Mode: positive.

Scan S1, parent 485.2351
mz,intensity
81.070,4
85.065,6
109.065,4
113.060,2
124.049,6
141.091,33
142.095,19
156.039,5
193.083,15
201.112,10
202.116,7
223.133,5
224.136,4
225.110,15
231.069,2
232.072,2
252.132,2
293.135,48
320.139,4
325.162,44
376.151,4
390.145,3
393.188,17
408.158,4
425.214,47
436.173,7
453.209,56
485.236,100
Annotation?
Tentative composition C22H38NaO10+. Estimated probability 0.53. Elutes at 242 s.
Peak formulas, by exact mass: m/z 485.236 C22H38NaO10+ precursor; m/z 453.209 C21H34NaO9+ (CH4O lost); m/z 425.214 C20H34NaO8+ (C2H4O2 lost); m/z 393.188 C19H30NaO7+ (C3H8O3 lost); m/z 325.162 C15H26NaO6+; m/z 293.135 C14H22NaO5+; m/z 225.110 C10H18NaO4+; m/z 223.133 C13H19O3+; m/z 201.112 C10H17O4+; m/z 193.083 C9H14NaO3+; m/z 141.091 C8H13O2+; m/z 109.065 C7H9O+; m/z 85.065 C5H9O+; m/z 81.070 C6H9+

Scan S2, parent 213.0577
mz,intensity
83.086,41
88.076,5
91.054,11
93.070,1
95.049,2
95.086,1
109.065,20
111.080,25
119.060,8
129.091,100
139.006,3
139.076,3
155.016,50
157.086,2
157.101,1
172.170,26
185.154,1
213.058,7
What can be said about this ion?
Ranked ion formulas (unconfirmed): C10H13O3S+ (score 0.82, explains 75%). The first would be C10H12O3S as [M+H]+. Assuming C10H13O3S+: main product ions: 155.016 C7H7O2S+, 111.080 C7H11O+, 109.065 C7H9O+, 91.054 C7H7+, 83.086 C6H11+. Elutes at 245 s.

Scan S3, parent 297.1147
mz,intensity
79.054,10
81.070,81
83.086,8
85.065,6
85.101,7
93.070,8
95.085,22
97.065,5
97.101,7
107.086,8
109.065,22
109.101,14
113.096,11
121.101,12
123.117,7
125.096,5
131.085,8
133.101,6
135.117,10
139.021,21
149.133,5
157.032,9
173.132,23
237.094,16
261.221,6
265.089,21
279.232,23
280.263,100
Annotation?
Neutral losses: CH4O to 265.089, C2H4O2 to 237.094. Fragments with one fitting formula: 173.132 C13H17+, 149.133 C11H17+, 135.117 C10H15+, 133.101 C10H13+, 131.085 C10H11+, 123.117 C9H15+, 121.101 C9H13+, 113.096 C7H13O+, 109.101 C8H13+, 109.065 C7H9O+, 107.086 C8H11+, 97.101 C7H13+, 95.085 C7H11+, 93.070 C7H9+, 85.101 C6H13+, 85.065 C5H9O+, 83.086 C6H11+, 81.070 C6H9+, 79.054 C6H7+. Elutes at 250 s.

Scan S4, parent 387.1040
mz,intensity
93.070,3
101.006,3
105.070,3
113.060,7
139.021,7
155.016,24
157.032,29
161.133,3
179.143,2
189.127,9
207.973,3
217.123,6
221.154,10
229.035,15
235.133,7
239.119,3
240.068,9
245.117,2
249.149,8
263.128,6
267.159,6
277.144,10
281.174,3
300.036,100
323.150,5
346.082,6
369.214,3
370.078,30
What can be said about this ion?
Tentative composition C18H20NaO8+. This ion alone may not settle the call. Some main peaks are unassigned, so the spectrum may be mixed. Elutes at 231 s.

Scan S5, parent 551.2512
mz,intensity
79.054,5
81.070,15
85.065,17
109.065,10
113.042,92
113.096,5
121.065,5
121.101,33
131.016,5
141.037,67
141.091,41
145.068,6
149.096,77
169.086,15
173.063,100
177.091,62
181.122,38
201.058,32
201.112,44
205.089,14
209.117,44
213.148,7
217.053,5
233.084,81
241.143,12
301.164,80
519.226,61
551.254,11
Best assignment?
Neutral losses: CH4O to 519.226. Fragments with one fitting formula: 149.096 C10H13O+, 141.091 C8H13O2+, 121.101 C9H13+, 121.065 C8H9O+, 109.065 C7H9O+, 85.065 C5H9O+, 81.070 C6H9+. Ranked ion formulas (unconfirmed): C25H43O11S+ (score 0.08, explains 100%). Elutes at 243 s.

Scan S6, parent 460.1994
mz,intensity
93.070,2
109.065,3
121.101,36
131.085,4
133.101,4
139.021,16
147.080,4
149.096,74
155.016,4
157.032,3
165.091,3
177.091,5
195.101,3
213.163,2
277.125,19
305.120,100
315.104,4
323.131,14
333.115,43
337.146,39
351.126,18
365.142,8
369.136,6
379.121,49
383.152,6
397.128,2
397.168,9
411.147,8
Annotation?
Fragments with one fitting formula: 149.096 C10H13O+, 121.101 C9H13+. Elutes at 234 s.

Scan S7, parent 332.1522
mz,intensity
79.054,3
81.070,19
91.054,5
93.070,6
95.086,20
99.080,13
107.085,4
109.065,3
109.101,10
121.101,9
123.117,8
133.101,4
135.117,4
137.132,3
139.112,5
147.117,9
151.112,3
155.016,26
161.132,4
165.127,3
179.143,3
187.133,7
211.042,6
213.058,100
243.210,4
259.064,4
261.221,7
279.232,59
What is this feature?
Tentative composition C15H26NO5S+. Estimated probability 0.79. Elutes at 245 s.
Peak formulas, by exact mass: m/z 213.058 C10H13O3S+; m/z 187.133 C10H19O3+; m/z 161.132 C12H17+; m/z 155.016 C7H7O2S+; m/z 147.117 C11H15+; m/z 139.112 C9H15O+; m/z 123.117 C9H15+; m/z 121.101 C9H13+; m/z 109.101 C8H13+; m/z 107.085 C8H11+; m/z 99.080 C6H11O+; m/z 95.086 C7H11+; m/z 93.070 C7H9+; m/z 91.054 C7H7+; m/z 81.070 C6H9+

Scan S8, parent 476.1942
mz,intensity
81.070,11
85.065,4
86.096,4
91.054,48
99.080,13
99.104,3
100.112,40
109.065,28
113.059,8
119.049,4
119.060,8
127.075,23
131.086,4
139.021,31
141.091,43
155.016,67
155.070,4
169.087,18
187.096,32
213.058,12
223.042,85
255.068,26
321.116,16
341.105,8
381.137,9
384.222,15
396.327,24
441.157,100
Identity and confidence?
Neutral losses: H2O + NH3 to 441.157. Fragments with one fitting formula: 169.087 C9H13O3+, 141.091 C8H13O2+, 127.075 C7H11O2+, 119.060 C7H7N2+, 113.059 C6H9O2+, 109.065 C7H9O+, 100.112 C6H14N+, 99.080 C6H11O+, 91.054 C7H7+, 81.070 C6H9+. Commonly read as 91.054 (benzyl or tropylium), though other structures fit. Ranked ion formulas (unconfirmed): C21H34NO9S+ (score 0.39, explains 92%). Elutes at 236 s.

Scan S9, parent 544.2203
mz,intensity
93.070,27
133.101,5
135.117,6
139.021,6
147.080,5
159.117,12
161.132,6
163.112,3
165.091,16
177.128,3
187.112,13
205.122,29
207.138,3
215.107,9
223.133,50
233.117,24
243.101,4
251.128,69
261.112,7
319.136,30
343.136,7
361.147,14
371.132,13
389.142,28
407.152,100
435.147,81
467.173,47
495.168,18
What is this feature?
Fragments with one fitting formula: 161.132 C12H17+, 159.117 C12H15+, 135.117 C10H15+, 133.101 C10H13+, 93.070 C7H9+. Elutes at 237 s.

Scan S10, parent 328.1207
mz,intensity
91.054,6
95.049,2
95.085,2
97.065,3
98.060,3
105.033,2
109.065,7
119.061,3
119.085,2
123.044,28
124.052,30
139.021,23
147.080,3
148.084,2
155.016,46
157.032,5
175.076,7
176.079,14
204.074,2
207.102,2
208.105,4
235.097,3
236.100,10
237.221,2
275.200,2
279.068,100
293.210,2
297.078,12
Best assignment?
Tentative composition C15H22NO5S+. Estimated probability 0.57. Elutes at 241 s.
Peak formulas, by exact mass: m/z 297.078 C14H17O5S+ (CH5N lost); m/z 279.068 C14H15O4S+ (CH7NO lost); m/z 175.076 C11H11O2+; m/z 157.032 C7H9O2S+; m/z 155.016 C7H7O2S+; m/z 139.021 C7H7OS+; m/z 124.052 C7H8O2+•; m/z 123.044 C7H7O2+; m/z 109.065 C7H9O+; m/z 91.054 C7H7+

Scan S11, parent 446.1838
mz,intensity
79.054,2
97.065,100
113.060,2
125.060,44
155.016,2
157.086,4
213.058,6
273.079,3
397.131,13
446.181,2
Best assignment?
Ranked ion formulas (unconfirmed): C20H32NO8S+ (score 0.85, explains 100%). Assuming C20H32NO8S+: peaks explained: 397.131 C19H25O7S+, 213.058 C10H13O3S+, 157.086 C8H13O3+, 125.060 C7H9O2+, 97.065 C6H9O+. Elutes at 245 s.

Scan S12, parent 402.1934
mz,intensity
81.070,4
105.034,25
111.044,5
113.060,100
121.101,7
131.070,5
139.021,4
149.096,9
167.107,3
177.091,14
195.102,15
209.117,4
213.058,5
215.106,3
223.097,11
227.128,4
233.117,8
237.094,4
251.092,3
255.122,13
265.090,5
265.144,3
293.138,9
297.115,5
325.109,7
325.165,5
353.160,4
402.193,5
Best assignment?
Fragments with one fitting formula: 149.096 C10H13O+, 121.101 C9H13+, 113.060 C6H9O2+, 111.044 C6H7O2+. Ranked ion formulas (unconfirmed): C19H32NO6S+ (score 0.38, explains 93%). Elutes at 249 s.

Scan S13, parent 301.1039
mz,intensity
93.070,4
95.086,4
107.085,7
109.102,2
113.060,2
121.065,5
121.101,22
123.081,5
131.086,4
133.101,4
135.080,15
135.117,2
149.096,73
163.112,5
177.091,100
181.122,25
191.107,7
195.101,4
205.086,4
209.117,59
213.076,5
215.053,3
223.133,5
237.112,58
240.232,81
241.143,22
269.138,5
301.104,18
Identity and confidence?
Tentative composition C15H18NaO5+. Estimated probability 0.57. Elutes at 242 s.
Peak formulas, by exact mass: m/z 301.104 C15H18NaO5+ precursor; m/z 237.112 C13H17O4+ (C2HNaO lost); m/z 213.076 C10H13O5+ (C5H5Na lost); m/z 209.117 C12H17O3+ (C3HNaO2 lost); m/z 191.107 C12H15O2+; m/z 181.122 C11H17O2+; m/z 177.091 C11H13O2+; m/z 163.112 C11H15O+; m/z 149.096 C10H13O+; m/z 135.080 C9H11O+; m/z 131.086 C10H11+; m/z 123.081 C8H11O+; m/z 121.101 C9H13+; m/z 121.065 C8H9O+; m/z 107.085 C8H11+; m/z 95.086 C7H11+

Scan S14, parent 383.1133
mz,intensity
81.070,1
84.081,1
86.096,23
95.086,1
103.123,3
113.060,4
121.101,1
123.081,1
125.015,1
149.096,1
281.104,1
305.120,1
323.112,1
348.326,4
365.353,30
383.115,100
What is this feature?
Fragments with one fitting formula: 113.060 C6H9O2+, 103.123 C5H15N2+, 86.096 C5H12N+. Commonly read as 86.096 (leucine or isoleucine immonium), though other structures fit. Elutes at 242 s.

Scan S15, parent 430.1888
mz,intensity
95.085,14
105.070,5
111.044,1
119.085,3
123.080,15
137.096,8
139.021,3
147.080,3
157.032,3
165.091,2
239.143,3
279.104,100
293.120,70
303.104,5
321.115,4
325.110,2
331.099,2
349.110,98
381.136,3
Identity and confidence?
Ranked ion formulas (unconfirmed): C20H32NO7S+ (score 0.83, explains 100%). Assuming C20H32NO7S+: peaks explained: 349.110 C18H21O5S+, 303.104 C17H19O3S+, 293.120 C16H21O3S+, 279.104 C15H19O3S+, 137.096 C9H13O+, 123.080 C8H11O+, 105.070 C8H9+, 95.085 C7H11+. Elutes at 239 s.

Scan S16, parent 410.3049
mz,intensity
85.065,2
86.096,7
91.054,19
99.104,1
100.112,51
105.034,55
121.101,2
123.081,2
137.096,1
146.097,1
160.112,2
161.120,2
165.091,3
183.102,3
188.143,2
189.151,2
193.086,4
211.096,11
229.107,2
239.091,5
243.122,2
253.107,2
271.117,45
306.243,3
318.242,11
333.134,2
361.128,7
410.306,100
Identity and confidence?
Tentative composition C27H40NO2+. Estimated probability 0.82. Elutes at 235 s.
Peak formulas, by exact mass: m/z 410.306 C27H40NO2+ precursor; m/z 318.242 C20H32NO2+ (C7H8 lost); m/z 306.243 C19H32NO2+; m/z 165.091 C10H13O2+; m/z 105.034 C7H5O+; m/z 100.112 C6H14N+; m/z 91.054 C7H7+; m/z 86.096 C5H12N+; m/z 85.065 C5H9O+

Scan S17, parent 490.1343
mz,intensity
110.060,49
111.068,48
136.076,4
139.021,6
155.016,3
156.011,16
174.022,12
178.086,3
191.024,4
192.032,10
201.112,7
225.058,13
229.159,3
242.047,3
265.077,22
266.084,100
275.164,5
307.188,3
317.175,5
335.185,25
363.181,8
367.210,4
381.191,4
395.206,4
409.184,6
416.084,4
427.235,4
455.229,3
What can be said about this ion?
Ranked ion formulas (unconfirmed): C24H28NO6S2+ (score 0.69, explains 88%). The first would be C24H27NO6S2 as [M+H]+. Assuming C24H28NO6S2+: main product ions: 317.175 C19H25O4+, 275.164 C17H23O3+, 266.084 C13H16NO3S+, 225.058 C11H13O3S+, 201.112 C10H17O4+, 192.032 C6H10NO4S+, 174.022 C6H8NO3S+, 156.011 C6H6NO2S+, 139.021 C7H7OS+, 110.060 C6H8NO+. Elutes at 237 s.

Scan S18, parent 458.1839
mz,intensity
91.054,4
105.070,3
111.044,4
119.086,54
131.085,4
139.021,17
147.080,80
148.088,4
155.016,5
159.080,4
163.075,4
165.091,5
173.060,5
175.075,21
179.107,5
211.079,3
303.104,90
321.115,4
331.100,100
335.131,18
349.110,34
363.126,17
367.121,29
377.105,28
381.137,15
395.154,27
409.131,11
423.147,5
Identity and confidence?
Neutral losses: C3H9NO2 to 367.121. Fragments with one fitting formula: 119.086 C9H11+. Ranked ion formulas (unconfirmed): C21H32NO8S+ (score 0.29, explains 90%). Elutes at 234 s.

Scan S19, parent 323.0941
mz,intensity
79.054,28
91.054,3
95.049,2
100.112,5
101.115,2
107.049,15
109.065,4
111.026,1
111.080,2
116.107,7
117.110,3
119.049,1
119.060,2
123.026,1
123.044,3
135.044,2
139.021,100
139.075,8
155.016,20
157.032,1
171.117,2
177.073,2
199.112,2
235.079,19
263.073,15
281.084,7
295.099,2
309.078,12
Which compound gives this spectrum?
C16H19O5S+; most likely C16H18O5S as [M+H]+. No structure assigned. Estimated probability 0.84. Elutes at 248 s.
Peak formulas, by exact mass: m/z 309.078 C15H17O5S+ (CH2 lost); m/z 281.084 C14H17O4S+ (C2H2O lost); m/z 263.073 C14H15O3S+ (C2H4O2 lost); m/z 235.079 C13H15O2S+ (C3H4O3 lost); m/z 155.016 C7H7O2S+; m/z 139.075 C8H11O2+; m/z 139.021 C7H7OS+; m/z 109.065 C7H9O+; m/z 107.049 C7H7O+; m/z 79.054 C6H7+

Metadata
Source: Homo sapiens
Mass spectrometer: Q Exactive
Preparation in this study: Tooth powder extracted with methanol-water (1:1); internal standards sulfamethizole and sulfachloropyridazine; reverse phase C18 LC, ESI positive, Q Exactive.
Clinical group: no disease reported
Extract: methanol-water (1:1)
Method: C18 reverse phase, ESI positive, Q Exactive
Material: tooth powder
Dataset: phase2 1000 teeth
Keywords: Teeth, Stains
Repository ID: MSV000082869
